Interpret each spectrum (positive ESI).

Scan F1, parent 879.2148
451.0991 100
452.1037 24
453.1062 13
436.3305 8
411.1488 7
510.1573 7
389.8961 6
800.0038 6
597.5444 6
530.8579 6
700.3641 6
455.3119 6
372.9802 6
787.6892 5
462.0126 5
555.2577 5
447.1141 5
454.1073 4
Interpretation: Ion C44H40NaO18+, likely [2M+Na]+ of C22H20O9; structure open. Class: Carboxylic acids and derivatives. Another ion of the same compound would help confirm this. Elutes at 4.2 min.
Peak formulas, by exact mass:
- 555.2577 C38H35O4+

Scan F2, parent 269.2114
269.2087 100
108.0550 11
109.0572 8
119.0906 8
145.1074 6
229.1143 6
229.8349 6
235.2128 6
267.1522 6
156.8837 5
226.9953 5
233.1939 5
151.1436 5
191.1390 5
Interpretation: Tentative composition C16H29O3+. A better scan would help confirm this. Elutes at 5.2 min.

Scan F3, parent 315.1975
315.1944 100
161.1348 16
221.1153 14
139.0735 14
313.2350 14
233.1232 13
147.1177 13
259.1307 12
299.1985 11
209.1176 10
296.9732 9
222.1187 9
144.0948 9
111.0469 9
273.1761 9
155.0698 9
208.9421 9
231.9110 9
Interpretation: Tentative composition C20H27O3+. A better scan would help confirm this. Elutes at 5.4 min.

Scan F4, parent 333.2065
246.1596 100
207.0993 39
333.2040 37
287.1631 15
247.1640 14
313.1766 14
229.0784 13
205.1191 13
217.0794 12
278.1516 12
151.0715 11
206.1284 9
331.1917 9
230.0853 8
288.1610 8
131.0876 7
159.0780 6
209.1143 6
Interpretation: Tentative composition C18H30NaO4+. A better scan would help confirm this. Elutes at 5.7 min.
Peak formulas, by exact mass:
- 151.0715 C7H12NaO2+
- 159.0780 C9H12NaO+
- 205.1191 C11H18NaO2+
- 209.1143 C10H18NaO3+
- 287.1631 C16H24NaO3+ (C2H6O lost)
- 333.2040 C18H30NaO4+ precursor

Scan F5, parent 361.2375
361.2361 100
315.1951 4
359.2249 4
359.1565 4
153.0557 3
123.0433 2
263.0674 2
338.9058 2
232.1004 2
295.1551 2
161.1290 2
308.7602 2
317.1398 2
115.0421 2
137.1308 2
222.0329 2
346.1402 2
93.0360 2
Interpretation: Tentative composition C22H33O4+. Elutes at 5.9 min.

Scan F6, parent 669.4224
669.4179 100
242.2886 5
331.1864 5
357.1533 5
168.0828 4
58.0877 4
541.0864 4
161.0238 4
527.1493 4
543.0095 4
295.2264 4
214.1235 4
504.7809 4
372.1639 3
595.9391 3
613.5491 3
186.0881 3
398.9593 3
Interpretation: Tentative composition C34H62NaO11+. Another ion of the same compound would help confirm this. Elutes at 6.1 min.

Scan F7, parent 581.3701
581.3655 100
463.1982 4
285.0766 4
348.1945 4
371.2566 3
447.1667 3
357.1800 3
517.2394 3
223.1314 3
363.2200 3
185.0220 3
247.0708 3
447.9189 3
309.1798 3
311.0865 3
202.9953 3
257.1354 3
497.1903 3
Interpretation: The ion is C30H54NaO9+. Another ion of the same compound would help confirm this. Elutes at 6.1 min.

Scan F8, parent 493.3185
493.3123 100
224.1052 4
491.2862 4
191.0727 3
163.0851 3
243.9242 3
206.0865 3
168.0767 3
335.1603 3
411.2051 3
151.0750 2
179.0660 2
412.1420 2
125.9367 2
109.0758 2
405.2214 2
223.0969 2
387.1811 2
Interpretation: Tentative composition C26H46NaO7+. Another ion of the same compound would help confirm this. Elutes at 6.2 min.

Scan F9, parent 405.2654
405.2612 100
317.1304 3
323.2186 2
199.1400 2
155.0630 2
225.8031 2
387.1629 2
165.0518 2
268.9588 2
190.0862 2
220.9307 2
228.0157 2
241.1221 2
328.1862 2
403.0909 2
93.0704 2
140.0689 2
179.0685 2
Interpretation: Tentative composition C24H37O5+. A better scan would help confirm this. Elutes at 6.2 min.

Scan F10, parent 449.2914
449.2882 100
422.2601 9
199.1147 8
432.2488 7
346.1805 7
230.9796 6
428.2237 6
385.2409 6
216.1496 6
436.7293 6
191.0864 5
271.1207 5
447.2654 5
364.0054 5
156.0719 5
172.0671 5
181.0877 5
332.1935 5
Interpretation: Tentative composition C24H42NaO6+. Another ion of the same compound would help confirm this. Elutes at 6.2 min.

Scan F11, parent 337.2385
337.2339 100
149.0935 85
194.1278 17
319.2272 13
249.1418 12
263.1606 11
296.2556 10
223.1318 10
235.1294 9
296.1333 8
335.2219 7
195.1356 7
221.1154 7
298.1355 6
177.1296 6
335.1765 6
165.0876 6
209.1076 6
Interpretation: Ion C18H34NaO4+, likely [M+Na]+ of C18H34O4; structure open. A better scan would help confirm this. Elutes at 6.7 min.
Peak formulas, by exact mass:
- 149.0935 C8H14NaO+
- 165.0876 C8H14NaO2+
- 221.1154 C11H18NaO3+
- 223.1318 C11H20NaO3+
- 235.1294 C12H20NaO3+
- 263.1606 C14H24NaO3+ (C4H10O lost)
- 319.2272 C18H32NaO3+ (H2O lost)
- 337.2339 C18H34NaO4+ precursor

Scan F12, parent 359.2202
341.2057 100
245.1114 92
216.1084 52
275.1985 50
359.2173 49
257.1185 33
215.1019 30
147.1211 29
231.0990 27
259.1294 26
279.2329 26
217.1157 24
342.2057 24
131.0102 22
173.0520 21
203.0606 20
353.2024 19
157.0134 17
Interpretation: The ion is C20H32NaO4+. A better scan would help confirm this. Much of the strong signal is not assigned to this ion. Elutes at 6.8 min.

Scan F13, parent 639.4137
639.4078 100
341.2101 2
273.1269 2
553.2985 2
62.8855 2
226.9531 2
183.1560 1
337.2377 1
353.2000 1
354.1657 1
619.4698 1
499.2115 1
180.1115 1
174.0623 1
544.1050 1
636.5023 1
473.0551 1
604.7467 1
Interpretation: Tentative composition C33H60NaO10+. Another ion of the same compound would help confirm this. Elutes at 6.8 min.

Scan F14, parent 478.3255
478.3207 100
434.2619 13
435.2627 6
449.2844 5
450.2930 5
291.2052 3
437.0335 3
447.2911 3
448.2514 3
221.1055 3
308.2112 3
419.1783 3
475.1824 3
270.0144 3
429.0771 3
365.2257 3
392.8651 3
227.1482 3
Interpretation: Tentatively CCN=C1C=CC(=C(c2ccc(N(CC)CC)cc2)c2ccc(N(CC)CC)cc2)c2ccccc21 (C33H39N3, [M+H]+). Elutes at 6.9 min.

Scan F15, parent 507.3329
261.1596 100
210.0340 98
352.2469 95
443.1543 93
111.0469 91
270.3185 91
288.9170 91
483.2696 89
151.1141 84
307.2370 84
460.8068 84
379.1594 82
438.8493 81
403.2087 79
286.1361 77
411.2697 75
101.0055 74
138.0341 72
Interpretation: Tentative composition C27H48NaO7+. Another ion of the same compound would help confirm this. Elutes at 7.0 min.

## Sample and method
Source: Cyanobacteria
Instrument: maXis
Preparation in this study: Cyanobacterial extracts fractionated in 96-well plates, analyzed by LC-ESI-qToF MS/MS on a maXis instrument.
Run details: method: LC-ESI-qToF MS/MS, maXis
Project: Cyanobacteria
